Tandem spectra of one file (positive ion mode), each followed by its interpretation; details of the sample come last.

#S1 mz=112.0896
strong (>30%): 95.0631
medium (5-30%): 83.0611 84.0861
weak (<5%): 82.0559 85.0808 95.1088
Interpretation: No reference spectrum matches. No formula scored well. Neutral losses: NH3 to 95.0631. Fragments with one fitting formula: 83.0611 C4H7N2+. tR 0.3 min.

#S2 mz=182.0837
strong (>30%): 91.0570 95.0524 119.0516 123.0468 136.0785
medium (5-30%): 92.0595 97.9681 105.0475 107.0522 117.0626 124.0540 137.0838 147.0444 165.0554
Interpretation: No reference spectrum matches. Formula candidates: C6H16NO3S+ (score 0.36, explains 49%). Neutral losses: CH2O2 to 136.0785. tR 0.4 min.

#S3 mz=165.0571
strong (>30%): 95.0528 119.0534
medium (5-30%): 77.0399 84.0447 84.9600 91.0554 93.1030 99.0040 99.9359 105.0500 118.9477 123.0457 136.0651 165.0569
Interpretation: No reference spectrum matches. No formula scored well. Neutral losses: C2H2O to 123.0457. tR 0.4 min.

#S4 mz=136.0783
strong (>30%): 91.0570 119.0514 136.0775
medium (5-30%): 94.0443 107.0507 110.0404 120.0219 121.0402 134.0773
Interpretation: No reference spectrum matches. Formula candidates: C5H14NOS+ (score 0.16, explains 44%). Neutral losses: NH3 to 119.0514, CH3NO to 91.0570. tR 0.4 min.

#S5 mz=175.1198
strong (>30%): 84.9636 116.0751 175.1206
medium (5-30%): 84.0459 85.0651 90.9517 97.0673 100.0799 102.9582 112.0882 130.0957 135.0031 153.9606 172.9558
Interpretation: Tentative composition C6H15N4O2+. This scan alone may not settle the call. Much of the strong signal is not assigned to this ion. tR 0.4 min.

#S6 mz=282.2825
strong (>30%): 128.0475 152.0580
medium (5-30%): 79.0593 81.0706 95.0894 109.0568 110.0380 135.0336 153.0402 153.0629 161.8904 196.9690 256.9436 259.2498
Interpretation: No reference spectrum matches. No formula scored well. Fragments with one fitting formula: 81.0706 C6H9+. tR 0.7 min.

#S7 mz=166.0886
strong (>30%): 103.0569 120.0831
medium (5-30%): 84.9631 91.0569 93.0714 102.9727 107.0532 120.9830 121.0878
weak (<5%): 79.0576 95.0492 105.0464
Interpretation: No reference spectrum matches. Formula candidates: C6H16NO2S+ (score 0.11, explains 42%). Neutral losses: CH2O2 to 120.0831. Fragments with one fitting formula: 93.0714 C7H9+. tR 0.7 min.

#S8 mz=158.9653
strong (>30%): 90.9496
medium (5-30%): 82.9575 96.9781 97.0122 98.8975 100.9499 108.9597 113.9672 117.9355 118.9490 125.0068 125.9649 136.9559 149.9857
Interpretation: Reads as inorganic or metal-containing ion. This scan alone may not settle the call. tR 1.1 min.

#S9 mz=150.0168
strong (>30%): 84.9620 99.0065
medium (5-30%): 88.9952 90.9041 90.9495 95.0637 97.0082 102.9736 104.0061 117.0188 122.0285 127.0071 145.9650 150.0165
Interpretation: Reads as inorganic or metal-containing ion. This scan alone may not settle the call. tR 1.8 min.

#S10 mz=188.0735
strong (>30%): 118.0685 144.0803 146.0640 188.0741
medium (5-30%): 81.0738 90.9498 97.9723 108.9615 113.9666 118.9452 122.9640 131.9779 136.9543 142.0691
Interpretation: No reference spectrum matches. No formula scored well. Neutral losses: C2H2O to 146.0640, CH2O2 to 142.0691. tR 1.9 min.

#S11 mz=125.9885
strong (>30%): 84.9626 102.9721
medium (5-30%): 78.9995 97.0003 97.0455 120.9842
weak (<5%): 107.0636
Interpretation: Reads as iron adduct ion (FeC3H6N2+). This scan alone may not settle the call. tR 2.0 min.

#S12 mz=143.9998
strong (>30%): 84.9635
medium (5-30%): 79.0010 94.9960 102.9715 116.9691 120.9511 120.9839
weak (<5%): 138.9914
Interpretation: Reads as inorganic or metal-containing ion. tR 2.0 min.

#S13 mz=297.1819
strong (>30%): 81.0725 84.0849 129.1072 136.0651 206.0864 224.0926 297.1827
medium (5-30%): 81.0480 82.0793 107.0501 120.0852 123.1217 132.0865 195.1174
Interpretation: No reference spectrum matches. No formula scored well. tR 2.2 min.

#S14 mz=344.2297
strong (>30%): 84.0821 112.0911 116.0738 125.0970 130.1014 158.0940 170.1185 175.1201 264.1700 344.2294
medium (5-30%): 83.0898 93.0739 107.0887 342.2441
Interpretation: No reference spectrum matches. No formula scored well. Fragments with one fitting formula: 84.0821 C5H10N+. Possible markers: 84.0821 (lysine or pipecolate immonium). tR 2.2 min.

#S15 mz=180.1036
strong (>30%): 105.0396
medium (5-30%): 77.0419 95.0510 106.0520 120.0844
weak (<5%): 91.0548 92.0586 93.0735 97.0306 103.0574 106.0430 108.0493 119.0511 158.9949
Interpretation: Tentative composition C10H14NO2+. Much of the strong signal is not assigned to this ion. tR 2.3 min.

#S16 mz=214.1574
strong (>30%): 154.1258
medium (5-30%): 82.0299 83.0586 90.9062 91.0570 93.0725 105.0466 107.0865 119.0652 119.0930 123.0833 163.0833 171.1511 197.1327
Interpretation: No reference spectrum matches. No formula scored well. Neutral losses: HNCO to 171.1511. Fragments with one fitting formula: 171.1511 C9H19N2O+, 107.0865 C8H11+, 82.0299 C4H4NO+. tR 2.3 min.

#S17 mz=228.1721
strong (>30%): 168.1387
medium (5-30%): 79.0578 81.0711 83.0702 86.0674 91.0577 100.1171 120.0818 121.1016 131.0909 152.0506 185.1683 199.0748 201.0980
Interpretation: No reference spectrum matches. No formula scored well. Fragments with one fitting formula: 121.1016 C9H13+, 120.0818 C8H10N+, 81.0711 C6H9+. tR 2.3 min.

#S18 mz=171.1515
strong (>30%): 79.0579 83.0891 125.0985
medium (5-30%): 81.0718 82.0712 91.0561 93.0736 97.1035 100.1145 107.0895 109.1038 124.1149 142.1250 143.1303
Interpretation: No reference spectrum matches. No formula scored well. tR 2.3 min.

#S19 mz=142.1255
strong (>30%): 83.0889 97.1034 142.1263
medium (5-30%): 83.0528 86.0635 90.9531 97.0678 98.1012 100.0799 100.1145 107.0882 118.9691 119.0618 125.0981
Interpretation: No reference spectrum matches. No formula scored well. Neutral losses: NH3 to 125.0981, C2H2O to 100.1145, CH3NO to 97.1034, C4H8 to 86.0635. tR 2.3 min.

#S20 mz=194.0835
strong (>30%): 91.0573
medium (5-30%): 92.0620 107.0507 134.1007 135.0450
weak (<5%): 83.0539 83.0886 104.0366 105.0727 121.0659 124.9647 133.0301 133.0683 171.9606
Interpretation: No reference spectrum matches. Formula candidates: C7H16NO3S+ (score 0.23, explains 43%). tR 2.3 min.

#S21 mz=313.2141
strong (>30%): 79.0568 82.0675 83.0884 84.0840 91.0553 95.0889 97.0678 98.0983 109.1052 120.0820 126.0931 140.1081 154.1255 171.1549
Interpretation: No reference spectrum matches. No formula scored well. Fragments with one fitting formula: 126.0931 C7H12NO+, 91.0553 C7H7+. Possible markers: 91.0553 (benzyl or tropylium). tR 2.3 min.

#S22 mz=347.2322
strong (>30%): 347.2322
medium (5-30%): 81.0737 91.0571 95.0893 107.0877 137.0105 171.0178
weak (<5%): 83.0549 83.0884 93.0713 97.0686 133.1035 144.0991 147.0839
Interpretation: Tentative composition C18H32N2NaO3+. Another ion of the same compound would help confirm this. tR 2.4 min.

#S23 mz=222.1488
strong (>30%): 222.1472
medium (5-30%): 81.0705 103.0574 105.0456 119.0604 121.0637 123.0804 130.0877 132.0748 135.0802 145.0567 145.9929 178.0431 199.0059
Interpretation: Tentative composition C11H21NNaO2+. Another ion of the same compound would help confirm this. tR 2.4 min.

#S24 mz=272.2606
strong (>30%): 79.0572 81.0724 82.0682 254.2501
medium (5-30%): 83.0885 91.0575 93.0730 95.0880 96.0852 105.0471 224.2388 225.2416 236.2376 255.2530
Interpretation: Tentative composition C16H34NO2+. This scan alone may not settle the call. Much of the strong signal is not assigned to this ion. tR 2.5 min.

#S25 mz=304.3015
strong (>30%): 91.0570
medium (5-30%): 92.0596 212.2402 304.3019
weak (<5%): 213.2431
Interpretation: Tentative composition C21H38N+. This scan alone may not settle the call. Much of the strong signal is not assigned to this ion. tR 2.7 min.

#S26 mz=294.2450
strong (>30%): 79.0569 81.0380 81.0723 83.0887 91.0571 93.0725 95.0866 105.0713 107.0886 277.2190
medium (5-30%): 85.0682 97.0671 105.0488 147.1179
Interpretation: Tentative composition C18H32NO2+. This scan alone may not settle the call. Much of the strong signal is not assigned to this ion. tR 2.8 min.

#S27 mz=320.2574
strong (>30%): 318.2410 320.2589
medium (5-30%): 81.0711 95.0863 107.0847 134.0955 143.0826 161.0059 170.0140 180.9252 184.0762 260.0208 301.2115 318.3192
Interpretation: Tentative composition C20H34NO2+. tR 2.8 min.

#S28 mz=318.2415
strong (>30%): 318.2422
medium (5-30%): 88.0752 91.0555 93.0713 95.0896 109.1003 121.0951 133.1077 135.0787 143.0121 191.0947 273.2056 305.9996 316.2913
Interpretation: Tentative composition C20H32NO2+. tR 2.8 min.

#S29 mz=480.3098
strong (>30%): 86.0994 104.1095 125.0010 [C2H6O4P+] 184.0760 [C12H10NO+] 339.2910 [C21H39O3+]
medium (5-30%): 79.0569 81.0731 83.0888 93.0728 98.9851 [H4O4P+] 308.2948 [C20H38NO+] 340.2942 462.3010 [C23H45NO6P+ (loss of H2O)] 480.3062 [C23H47NO7P+ (precursor)]
Interpretation: Ion formula C23H47NO7P+; adduct and structure open. Class: Glycerophospholipids. This scan alone may not settle the call. tR 2.8 min.

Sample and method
Sample origin: Mus musculus
Mass spectrometer: maXis
Material: ear tissue
Dataset: Molecular changes associated with cutaneous leishmaniasis
Repository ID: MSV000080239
